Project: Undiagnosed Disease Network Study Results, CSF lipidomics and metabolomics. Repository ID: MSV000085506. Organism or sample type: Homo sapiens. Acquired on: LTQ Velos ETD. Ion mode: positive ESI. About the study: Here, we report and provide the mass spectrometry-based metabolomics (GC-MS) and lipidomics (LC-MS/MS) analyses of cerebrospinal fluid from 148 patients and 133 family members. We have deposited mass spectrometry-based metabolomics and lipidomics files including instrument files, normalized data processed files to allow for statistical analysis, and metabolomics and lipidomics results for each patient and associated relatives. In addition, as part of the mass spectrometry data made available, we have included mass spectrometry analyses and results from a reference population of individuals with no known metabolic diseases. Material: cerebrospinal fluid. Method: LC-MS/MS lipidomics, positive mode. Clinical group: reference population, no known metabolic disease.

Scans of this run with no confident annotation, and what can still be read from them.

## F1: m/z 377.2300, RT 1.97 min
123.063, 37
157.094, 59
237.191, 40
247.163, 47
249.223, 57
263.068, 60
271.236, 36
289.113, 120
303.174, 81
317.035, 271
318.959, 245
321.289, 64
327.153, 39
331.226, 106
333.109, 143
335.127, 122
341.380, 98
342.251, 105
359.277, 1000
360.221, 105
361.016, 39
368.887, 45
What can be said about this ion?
Tentative composition C20H34NaO5+. This scan alone may not settle the call. Some main peaks are unassigned, so the spectrum may be mixed.

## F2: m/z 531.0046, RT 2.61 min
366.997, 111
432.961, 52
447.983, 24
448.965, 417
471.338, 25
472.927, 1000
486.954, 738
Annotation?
Likely inorganic or metal-containing ion. This scan alone may not settle the call.

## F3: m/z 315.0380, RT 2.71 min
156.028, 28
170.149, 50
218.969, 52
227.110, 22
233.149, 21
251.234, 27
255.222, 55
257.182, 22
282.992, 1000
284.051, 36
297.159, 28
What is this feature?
Tentative composition C7H18NaO8P2+. This scan alone may not settle the call.

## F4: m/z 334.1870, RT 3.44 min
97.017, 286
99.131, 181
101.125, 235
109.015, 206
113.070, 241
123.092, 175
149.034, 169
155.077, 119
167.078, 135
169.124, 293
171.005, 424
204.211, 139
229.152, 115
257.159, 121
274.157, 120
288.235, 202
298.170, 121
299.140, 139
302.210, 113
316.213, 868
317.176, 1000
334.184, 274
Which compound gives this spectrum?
Composition C15H28NO7+; not identified further. This scan alone may not settle the call. Some main peaks are unassigned, so the spectrum may be mixed.

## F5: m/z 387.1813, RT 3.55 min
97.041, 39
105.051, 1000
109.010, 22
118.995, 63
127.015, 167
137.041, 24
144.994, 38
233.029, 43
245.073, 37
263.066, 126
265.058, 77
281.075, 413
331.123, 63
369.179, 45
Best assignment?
Tentative composition C22H27O6+. This scan alone may not settle the call. Some main peaks are unassigned, so the spectrum may be mixed.

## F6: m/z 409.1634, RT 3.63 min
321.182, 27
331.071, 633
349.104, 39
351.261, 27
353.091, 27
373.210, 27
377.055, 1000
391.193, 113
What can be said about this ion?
Tentative composition C22H26NaO6+. Another ion of the same compound would help confirm this. Some main peaks are unassigned, so the spectrum may be mixed.

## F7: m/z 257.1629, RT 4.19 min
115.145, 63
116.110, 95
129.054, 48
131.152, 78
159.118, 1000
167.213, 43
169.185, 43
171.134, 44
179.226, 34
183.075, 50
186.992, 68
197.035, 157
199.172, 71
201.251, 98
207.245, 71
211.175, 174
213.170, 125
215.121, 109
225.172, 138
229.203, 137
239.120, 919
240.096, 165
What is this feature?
Tentative composition C14H22N2NaO+. Another ion of the same compound would help confirm this.

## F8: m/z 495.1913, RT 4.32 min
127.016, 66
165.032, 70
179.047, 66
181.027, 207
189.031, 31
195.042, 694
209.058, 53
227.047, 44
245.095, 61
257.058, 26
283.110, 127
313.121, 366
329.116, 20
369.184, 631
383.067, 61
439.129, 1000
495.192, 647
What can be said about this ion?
Losses from the precursor: C4H8 to 439.129. Formula candidates: C21H37O9P2+, score 0.21.

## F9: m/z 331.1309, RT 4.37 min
101.060, 70 "C5H9O2+"
175.016, 883 "C6H8O4P+"
181.027, 22
227.048, 78 "C10H12O4P+"
231.079, 243 "C10H16O4P+"
275.069, 227 "C11H16O6P+"
331.131, 1000 "precursor"
Identity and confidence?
Tentative composition C15H24O6P+.
Structure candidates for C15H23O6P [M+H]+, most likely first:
0.15 CCCCOP(=O)(OCC1(CO)COC1)Oc1ccccc1 (in silico)
0.85 none of these

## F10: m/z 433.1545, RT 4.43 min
117.010, 335
147.021, 188 "C5H8O3P+"
165.032, 43 "C5H10O4P+"
175.016, 49 "C6H8O4P+"
227.047, 15
231.079, 21
241.063, 29 "C11H14O4P+"
244.998, 31 "C5H11O7P2+"
321.030, 294 "C11H15O7P2+"
347.082, 70 "C14H21O6P2+"
377.093, 673 "C15H23O7P2+"
433.155, 1000 "precursor"
What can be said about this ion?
Tentative composition C19H31O7P2+.
Structure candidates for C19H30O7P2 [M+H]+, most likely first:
0.16 CC(C)(C)c1ccc(OP2(=O)OCC3(COP(=O)(O)C3)CO2)c(C(C)(C)C)c1 (in silico)
0.84 none of these

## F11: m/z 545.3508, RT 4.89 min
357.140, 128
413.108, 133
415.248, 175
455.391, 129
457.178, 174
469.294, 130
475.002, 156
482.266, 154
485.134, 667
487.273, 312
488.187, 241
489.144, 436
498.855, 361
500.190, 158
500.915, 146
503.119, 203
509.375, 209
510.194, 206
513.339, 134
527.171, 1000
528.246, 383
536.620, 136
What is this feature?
Tentative composition C31H50N2O4P+. Another ion of the same compound would help confirm this. Some main peaks are unassigned, so the spectrum may be mixed.

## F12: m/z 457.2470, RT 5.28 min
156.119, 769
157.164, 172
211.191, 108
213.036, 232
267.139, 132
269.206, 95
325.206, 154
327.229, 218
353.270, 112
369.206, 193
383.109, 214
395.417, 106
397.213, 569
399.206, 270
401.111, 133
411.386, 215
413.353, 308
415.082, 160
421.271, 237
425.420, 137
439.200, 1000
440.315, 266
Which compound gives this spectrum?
Losses from the precursor: HCl to 421.271, C5H8O4 to 325.206.

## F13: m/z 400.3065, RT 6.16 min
121.065, 458 "C8H9O+"
133.086, 268
147.081, 56 "C10H11O+"
165.091, 520 "C10H13O2+"
177.112, 57
183.102, 54 "C10H15O3+"
199.074, 26
209.118, 148 "C12H17O3+"
213.055, 38
227.129, 44 "C12H19O4+"
233.190, 82
271.155, 1000 "C14H23O5+"
277.217, 104
What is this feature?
Tentatively Triton X-45(n=4), CC(C)(C)CC(C)(C)c1ccc(OCCOCCOCCOCCO)cc1 (C22H38O5, [M+NH4]+).
Structure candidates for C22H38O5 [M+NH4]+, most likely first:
0.62 Triton X-45(n=4), CC(C)(C)CC(C)(C)c1ccc(OCCOCCOCCOCCO)cc1
0.04 CCCCCC(C)(C)c1ccc(OCCOCCOCCOCCO)cc1
0.34 none of these

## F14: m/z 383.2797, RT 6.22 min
93.070, 34
119.050, 22
121.065, 1000 "C8H9O+"
133.086, 466
147.081, 123 "C10H11O+"
149.096, 20
165.092, 902 "C10H13O2+"
177.113, 95
183.102, 88 "C10H15O3+"
209.118, 244 "C12H17O3+"
227.129, 64 "C12H19O4+"
233.191, 184 "C16H25O+"
271.155, 854 "C14H23O5+"
277.217, 187 "C18H29O2+"
338.298, 32
What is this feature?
[M+H]+ of C22H38O5, probably Triton X-45(n=4), CC(C)(C)CC(C)(C)c1ccc(OCCOCCOCCOCCO)cc1.
Structure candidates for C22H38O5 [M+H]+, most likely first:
0.75 Triton X-45(n=4), CC(C)(C)CC(C)(C)c1ccc(OCCOCCOCCOCCO)cc1
0.25 none of these

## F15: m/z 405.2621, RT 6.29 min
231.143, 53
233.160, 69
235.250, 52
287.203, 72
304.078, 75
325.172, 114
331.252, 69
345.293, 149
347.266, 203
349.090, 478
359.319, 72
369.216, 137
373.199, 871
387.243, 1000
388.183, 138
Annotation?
Composition C22H38NaO5+; not identified further. Another ion of the same compound would help confirm this.

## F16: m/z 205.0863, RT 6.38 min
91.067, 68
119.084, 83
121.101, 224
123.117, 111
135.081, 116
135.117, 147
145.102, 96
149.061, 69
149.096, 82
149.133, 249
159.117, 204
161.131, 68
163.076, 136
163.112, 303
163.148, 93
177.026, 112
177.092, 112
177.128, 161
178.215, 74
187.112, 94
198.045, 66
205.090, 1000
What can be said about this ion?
Tentative composition C12H13O3+. This scan alone may not settle the call.

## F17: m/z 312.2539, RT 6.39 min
95.049, 72 "C6H7O+"
121.065, 340 "C8H9O+"
165.092, 186 "C10H13O2+"
183.102, 1000 "C10H15O3+"
312.253, 32 "precursor"
What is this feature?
Tentatively NP-40, CC(C)(C)CC(C)(C)c1ccc(OCCOCCO)cc1 (C18H30O3, [M+NH4]+).
Structure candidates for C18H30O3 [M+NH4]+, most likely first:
0.55 NP-40, CC(C)(C)CC(C)(C)c1ccc(OCCOCCO)cc1
0.45 none of these

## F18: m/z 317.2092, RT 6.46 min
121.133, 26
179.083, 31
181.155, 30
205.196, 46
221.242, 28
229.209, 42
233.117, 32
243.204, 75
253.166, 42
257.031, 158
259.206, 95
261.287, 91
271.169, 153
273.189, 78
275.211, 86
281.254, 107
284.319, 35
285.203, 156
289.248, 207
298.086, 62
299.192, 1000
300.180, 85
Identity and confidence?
Composition C18H30NaO3+; not identified further. Another ion of the same compound would help confirm this.

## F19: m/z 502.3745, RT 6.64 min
93.070, 37
103.039, 184 "C4H7O3+"
119.086, 40 "C9H11+"
121.065, 550 "C8H9O+"
133.086, 1000
147.081, 166 "C10H11O+"
149.097, 65 "C10H13O+"
163.112, 45 "C11H15O+"
165.092, 770 "C10H13O2+"
177.113, 266
191.107, 45 "C12H15O2+"
203.180, 75 "C15H23+"
209.118, 330 "C12H17O3+"
247.207, 513 "C17H27O+"
271.155, 100 "C14H23O5+"
273.223, 38
291.233, 931
315.181, 83 "C16H27O6+"
335.259, 52
359.208, 508 "C18H31O7+"
361.275, 362
485.349, 88 "C27H49O7+"
Annotation?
[M+NH4]+ of C27H48O7; a weak lead is CCCCCCCCCc1ccc(OCCOCCOCCOCCOCCOCCO)cc1 or something close to it. Likely class: Benzene and substituted derivatives.
Structure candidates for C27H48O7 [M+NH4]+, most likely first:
0.37 CCCCCCCCCc1ccc(OCCOCCOCCOCCOCCOCCO)cc1
0.29 CCCCCCC(C)(C)c1ccc(OCCOCCOCCOCCOCCOCCO)cc1
0.04 CCC(C)CCC(CC)c1ccc(OCCOCCOCCOCCOCCOCCO)cc1
0.30 none of these

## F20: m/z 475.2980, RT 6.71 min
114.066, 182
120.996, 58
168.078, 39
213.056, 42
216.044, 30
251.047, 69
289.087, 40
307.110, 442 "C16H20O4P+"
363.173, 1000 "C20H28O4P+"
419.236, 84 "C24H36O4P+"
Identity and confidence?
Tentatively bis(2,4-ditert-butylphenyl) hydrogen phosphate, CC(C)(C)c1ccc(OP(=O)(O)Oc2ccc(C(C)(C)C)cc2C(C)(C)C)c(C(C)(C)C)c1 (C28H43O4P, [M+H]+). Likely class: Organic phosphoric acids and derivatives.
Structure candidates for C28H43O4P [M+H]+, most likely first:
0.57 bis(2,4-ditert-butylphenyl) hydrogen phosphate, CC(C)(C)c1ccc(OP(=O)(O)Oc2ccc(C(C)(C)C)cc2C(C)(C)C)c(C(C)(C)C)c1
0.43 none of these

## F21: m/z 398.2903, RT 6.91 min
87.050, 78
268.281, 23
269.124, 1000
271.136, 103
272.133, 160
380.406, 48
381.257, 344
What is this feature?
Composition C22H40NO5+; not identified further. This scan alone may not settle the call.

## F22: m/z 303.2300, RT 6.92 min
109.101, 12 "C8H13+"
123.117, 8 "C9H15+"
147.117, 8 "C11H15+"
159.117, 9 "C12H15+"
175.148, 8 "C13H19+"
189.165, 10 "C14H21+"
193.123, 9 "C12H17O2+"
195.175, 21 "C13H23O+"
201.165, 10 "C15H21+"
215.180, 17 "C16H23+"
217.158, 8 "C15H21O+"
227.181, 8 "C17H23+"
233.154, 19 "C15H21O2+"
243.211, 16 "C18H27+"
245.190, 15 "C17H25O+"
247.169, 14 "C16H23O2+"
257.227, 51 "C19H29+"
261.186, 8 "C17H25O2+"
267.211, 23 "C20H27+"
275.237, 21 "C19H31O+"
285.222, 172 "C20H29O+"
303.232, 1000 "precursor"
Best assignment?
Tentative composition C20H31O2+.
